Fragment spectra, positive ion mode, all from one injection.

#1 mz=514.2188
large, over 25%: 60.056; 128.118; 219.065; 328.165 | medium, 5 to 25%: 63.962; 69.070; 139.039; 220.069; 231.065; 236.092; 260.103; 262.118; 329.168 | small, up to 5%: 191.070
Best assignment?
Small ions: 128.118 C6H14N3+, 69.070 C5H9+. No formula scored well. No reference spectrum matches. tR 1.8 min.

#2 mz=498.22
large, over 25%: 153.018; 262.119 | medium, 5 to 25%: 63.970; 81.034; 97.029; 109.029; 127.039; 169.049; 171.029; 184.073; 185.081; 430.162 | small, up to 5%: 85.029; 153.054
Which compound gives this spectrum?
Small ions: 127.039 C6H7O3+, 109.029 C6H5O2+, 97.029 C5H5O2+, 81.034 C5H5O+. No formula scored well. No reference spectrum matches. tR 1.9 min.

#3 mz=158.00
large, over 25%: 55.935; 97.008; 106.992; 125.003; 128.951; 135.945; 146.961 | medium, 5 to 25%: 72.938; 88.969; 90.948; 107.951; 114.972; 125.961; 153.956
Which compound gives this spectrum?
Reads as inorganic or metal-containing ion. tR 1.8 min.

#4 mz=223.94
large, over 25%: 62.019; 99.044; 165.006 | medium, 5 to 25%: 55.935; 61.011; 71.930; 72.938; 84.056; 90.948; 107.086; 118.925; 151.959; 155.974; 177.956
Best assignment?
Reads as inorganic or metal-containing ion. tR 1.7 min.

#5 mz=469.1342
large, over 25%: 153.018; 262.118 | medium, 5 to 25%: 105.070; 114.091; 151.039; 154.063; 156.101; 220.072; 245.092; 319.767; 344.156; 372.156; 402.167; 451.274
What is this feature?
Small ions: 114.091 C6H12NO+, 105.070 C8H9+. No formula scored well. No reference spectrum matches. tR 1.8 min.

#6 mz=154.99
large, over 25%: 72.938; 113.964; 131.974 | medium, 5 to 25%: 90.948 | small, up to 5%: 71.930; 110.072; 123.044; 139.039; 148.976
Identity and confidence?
Reads as inorganic or metal-containing ion. tR 1.7 min.

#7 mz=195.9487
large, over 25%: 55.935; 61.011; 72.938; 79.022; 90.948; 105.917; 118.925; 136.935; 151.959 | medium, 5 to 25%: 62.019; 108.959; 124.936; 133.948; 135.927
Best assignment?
Reads as inorganic or metal-containing ion. tR 1.8 min.

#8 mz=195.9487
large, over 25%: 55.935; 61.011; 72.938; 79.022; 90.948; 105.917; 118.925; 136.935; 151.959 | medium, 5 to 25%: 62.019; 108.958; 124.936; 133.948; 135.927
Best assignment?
Reads as inorganic or metal-containing ion. tR 1.7 min.

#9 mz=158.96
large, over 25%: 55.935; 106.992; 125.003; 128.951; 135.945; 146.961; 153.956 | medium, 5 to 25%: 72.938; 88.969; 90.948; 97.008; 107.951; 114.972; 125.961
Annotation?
Reads as inorganic or metal-containing ion. tR 1.8 min.

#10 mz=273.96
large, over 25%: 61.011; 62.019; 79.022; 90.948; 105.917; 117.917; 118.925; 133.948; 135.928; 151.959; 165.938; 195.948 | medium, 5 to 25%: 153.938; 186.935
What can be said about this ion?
Reads as inorganic or metal-containing ion. tR 1.7 min.

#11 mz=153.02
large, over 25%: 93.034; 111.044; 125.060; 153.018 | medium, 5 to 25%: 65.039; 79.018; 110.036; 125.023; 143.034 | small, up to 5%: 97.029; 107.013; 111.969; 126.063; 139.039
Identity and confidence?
Small ions: 125.023 C6H5O3+, 93.034 C6H5O+, 79.018 C5H3O+, 65.039 C5H5+. No formula scored well. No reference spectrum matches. tR 1.9 min.

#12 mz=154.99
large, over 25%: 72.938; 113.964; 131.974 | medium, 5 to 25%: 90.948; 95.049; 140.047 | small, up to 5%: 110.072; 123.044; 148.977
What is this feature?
Reads as inorganic or metal-containing ion. tR 2.0 min.

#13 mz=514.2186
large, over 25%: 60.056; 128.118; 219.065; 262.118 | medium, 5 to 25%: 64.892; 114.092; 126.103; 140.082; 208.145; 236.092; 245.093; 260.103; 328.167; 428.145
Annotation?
Small ions: 140.082 C6H10N3O+, 128.118 C6H14N3+, 126.103 C6H12N3+, 114.092 C6H12NO+. No formula scored well. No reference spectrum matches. tR 1.8 min.

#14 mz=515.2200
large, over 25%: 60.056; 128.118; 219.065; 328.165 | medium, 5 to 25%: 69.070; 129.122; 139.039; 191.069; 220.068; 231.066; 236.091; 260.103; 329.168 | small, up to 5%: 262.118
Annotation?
Small ions: 128.118 C6H14N3+, 69.070 C5H9+. No formula scored well. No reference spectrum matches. tR 1.8 min.

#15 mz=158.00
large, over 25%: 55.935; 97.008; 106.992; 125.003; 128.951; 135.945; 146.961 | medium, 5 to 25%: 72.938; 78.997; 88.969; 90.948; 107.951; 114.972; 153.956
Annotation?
Reads as inorganic or metal-containing ion. tR 1.9 min.

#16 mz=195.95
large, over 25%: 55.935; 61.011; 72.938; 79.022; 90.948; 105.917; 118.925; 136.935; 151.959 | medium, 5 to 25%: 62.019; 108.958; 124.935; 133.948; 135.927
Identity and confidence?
Reads as inorganic or metal-containing ion. tR 1.7 min.

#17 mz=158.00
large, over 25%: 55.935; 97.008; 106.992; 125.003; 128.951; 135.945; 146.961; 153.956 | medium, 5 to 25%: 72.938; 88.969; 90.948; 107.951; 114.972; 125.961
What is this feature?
Reads as inorganic or metal-containing ion. tR 1.7 min.

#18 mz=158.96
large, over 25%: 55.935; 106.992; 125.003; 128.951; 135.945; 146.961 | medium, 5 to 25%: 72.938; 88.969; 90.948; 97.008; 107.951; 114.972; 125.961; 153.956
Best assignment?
Reads as inorganic or metal-containing ion. tR 2.0 min.

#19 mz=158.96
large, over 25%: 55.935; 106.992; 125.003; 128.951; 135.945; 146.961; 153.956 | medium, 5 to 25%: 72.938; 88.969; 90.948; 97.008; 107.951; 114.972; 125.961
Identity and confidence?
Reads as inorganic or metal-containing ion. tR 1.8 min.

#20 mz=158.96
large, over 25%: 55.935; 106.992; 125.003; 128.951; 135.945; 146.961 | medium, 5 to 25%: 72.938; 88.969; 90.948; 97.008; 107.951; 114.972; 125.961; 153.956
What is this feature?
Reads as inorganic or metal-containing ion. tR 1.6 min.

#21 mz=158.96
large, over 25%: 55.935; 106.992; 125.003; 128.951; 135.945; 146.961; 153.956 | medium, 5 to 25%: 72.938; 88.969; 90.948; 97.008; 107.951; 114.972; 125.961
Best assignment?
Reads as inorganic or metal-containing ion. tR 1.7 min.

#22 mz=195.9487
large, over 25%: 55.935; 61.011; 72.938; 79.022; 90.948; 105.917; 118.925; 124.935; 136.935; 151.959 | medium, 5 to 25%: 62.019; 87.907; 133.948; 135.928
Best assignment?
Reads as inorganic or metal-containing ion. tR 1.9 min.

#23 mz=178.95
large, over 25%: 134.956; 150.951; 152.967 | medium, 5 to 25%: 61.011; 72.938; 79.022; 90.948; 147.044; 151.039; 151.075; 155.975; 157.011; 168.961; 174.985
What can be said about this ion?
Reads as inorganic or metal-containing ion. tR 1.7 min.

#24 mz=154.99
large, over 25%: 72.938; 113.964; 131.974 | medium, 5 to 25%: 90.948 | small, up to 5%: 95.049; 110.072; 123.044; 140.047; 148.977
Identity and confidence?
Reads as inorganic or metal-containing ion. tR 1.8 min.

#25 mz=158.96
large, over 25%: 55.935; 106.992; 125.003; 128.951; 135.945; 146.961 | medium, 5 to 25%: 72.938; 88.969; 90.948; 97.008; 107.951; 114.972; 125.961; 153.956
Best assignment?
Reads as inorganic or metal-containing ion. tR 1.9 min.

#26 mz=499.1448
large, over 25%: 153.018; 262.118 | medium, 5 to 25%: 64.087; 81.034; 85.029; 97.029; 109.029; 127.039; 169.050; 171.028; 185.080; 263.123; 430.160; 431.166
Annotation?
Small ions: 127.039 C6H7O3+, 109.029 C6H5O2+, 97.029 C5H5O2+, 85.029 C4H5O2+, 81.034 C5H5O+. No formula scored well. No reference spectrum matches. tR 2.0 min.

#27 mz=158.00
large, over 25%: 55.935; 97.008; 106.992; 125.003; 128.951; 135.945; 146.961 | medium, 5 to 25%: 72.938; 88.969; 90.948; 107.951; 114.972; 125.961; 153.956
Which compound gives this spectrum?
Reads as inorganic or metal-containing ion. tR 1.8 min.

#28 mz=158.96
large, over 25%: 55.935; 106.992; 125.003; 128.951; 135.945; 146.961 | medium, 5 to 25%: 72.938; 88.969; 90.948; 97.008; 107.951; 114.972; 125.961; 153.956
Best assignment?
Reads as inorganic or metal-containing ion. tR 1.9 min.

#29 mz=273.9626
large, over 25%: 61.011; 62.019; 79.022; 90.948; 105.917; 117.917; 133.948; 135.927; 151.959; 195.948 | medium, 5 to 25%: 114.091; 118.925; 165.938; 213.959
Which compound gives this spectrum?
Reads as inorganic or metal-containing ion. tR 1.6 min.

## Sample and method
Species: Euphorbiaceae
MS platform: Q-Exactive Plus
Preparation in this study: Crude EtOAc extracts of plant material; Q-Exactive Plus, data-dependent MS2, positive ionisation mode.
Material: plant crude extract
Method: Q-Exactive Plus, ddMS2, positive mode
Setting: New Caledonia
Extract: ethyl acetate
Data set: New Caledonian Euphorbiaceae part1
Repository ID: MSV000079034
